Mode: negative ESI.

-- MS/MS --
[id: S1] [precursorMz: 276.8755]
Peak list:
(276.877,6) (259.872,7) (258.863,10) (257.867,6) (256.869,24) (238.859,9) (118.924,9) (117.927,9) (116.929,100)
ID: Reads as inorganic or metal-containing ion. Eluted at 11.7 min.

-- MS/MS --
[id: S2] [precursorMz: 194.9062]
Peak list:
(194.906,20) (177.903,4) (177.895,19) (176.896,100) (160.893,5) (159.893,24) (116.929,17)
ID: Reads as inorganic or metal-containing ion. Eluted at 12.0 min.

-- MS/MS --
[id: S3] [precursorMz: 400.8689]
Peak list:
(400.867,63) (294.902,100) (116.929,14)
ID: Reads as inorganic or metal-containing ion. A better scan would help confirm this. Eluted at 12.1 min.

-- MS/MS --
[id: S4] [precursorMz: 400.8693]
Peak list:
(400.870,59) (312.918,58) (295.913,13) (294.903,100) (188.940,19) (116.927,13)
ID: Reads as inorganic or metal-containing ion. Eluted at 12.1 min.

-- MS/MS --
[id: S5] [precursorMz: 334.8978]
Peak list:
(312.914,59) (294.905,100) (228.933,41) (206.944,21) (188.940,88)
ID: Reads as inorganic or metal-containing ion. Eluted at 12.1 min.

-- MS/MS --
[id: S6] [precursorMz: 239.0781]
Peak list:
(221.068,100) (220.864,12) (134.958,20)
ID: Probably not a sample metabolite as such: calcium adduct ion, CaC11H19OS-. Eluted at 13.6 min.

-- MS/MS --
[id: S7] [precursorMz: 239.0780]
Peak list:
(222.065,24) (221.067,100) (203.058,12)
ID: Likely formula C8H16O8 ([M-H]-, ion C8H15O8-). A better scan would help confirm this. Eluted at 13.7 min.
Assigned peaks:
m/z 221.067 C8H13O7- (H2O lost)

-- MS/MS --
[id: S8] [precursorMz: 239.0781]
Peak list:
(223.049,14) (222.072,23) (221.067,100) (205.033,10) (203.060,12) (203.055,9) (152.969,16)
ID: Likely formula C8H16O8 ([M-H]-, ion C8H15O8-). A better scan would help confirm this. Eluted at 13.7 min.
Assigned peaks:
m/z 152.969 C2HO8- (C6H14 lost)
m/z 221.067 C8H13O7- (H2O lost)
Possible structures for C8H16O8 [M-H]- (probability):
3,4,5,6,7,8-hexahydroxyoctanoic acid, O=C(O)CC(O)C(O)C(O)C(O)C(O)CO 5%
cyclooctane-1,2,3,4,5,6,7,8-octol, OC1C(O)C(O)C(O)C(O)C(O)C(O)C1O 5%
2,4,5,6,7,8-hexahydroxyoctanoic acid, O=C(O)C(O)CC(O)C(O)C(O)C(O)CO (in silico) 3%
something else 87%

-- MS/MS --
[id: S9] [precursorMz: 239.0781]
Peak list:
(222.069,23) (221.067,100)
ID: Likely formula C8H16O8 ([M-H]-, ion C8H15O8-). A better scan would help confirm this. Eluted at 13.7 min.
Assigned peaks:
m/z 221.067 C8H13O7- (H2O lost)

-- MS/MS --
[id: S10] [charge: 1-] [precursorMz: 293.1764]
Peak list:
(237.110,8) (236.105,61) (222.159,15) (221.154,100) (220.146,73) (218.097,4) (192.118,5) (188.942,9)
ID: Tentatively CC(C)(C)C1=CC(O)(CCC(=O)O)C=C(C(C)(C)C)C1=O or a related isomer (C17H26O4, [M-H]-). Eluted at 13.7 min.
Assigned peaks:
m/z 221.154 C14H21O2- (C3H4O2 lost)
m/z 236.105 C13H16O4-•
Possible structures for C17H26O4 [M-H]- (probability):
CC(C)(C)C1=CC(O)(CCC(=O)O)C=C(C(C)(C)C)C1=O 34%
2-(3,5-ditert-butyl-4-hydroxyphenoxy)propanoic acid, CC(Oc1cc(C(C)(C)C)c(O)c(C(C)(C)C)c1)C(=O)O 10%
something else 56%

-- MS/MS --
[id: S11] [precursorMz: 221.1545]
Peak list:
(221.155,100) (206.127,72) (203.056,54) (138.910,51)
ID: Tentative composition C14H21O2-. Possibly formed in the source. Much of the strong signal is not assigned to this ion. Eluted at 13.8 min.

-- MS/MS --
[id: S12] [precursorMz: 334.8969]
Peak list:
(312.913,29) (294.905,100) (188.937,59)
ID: Reads as inorganic or metal-containing ion. Eluted at 14.9 min.

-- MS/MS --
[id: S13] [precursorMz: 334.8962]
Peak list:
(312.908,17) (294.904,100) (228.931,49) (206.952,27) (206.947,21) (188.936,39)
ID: Reads as inorganic or metal-containing ion. Eluted at 14.9 min.

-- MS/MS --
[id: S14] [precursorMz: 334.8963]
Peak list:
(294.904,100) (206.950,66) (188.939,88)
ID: Reads as inorganic or metal-containing ion. Eluted at 14.9 min.

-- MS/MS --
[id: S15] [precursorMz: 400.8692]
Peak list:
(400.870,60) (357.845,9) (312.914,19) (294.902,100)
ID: Reads as inorganic or metal-containing ion. A better scan would help confirm this. Eluted at 15.0 min.

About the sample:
Organism: Asparagopsis taxiformis
Instrument: Bruker timsTOF
Run details: material: gametophyte thalli; sampling year: 2023; time: Winter; sample source: sample; chromatography: Reversed phase; Phenomenex Kinetex C18 (50 x 2.1mm,1.7um); fractiontype: B'
Study: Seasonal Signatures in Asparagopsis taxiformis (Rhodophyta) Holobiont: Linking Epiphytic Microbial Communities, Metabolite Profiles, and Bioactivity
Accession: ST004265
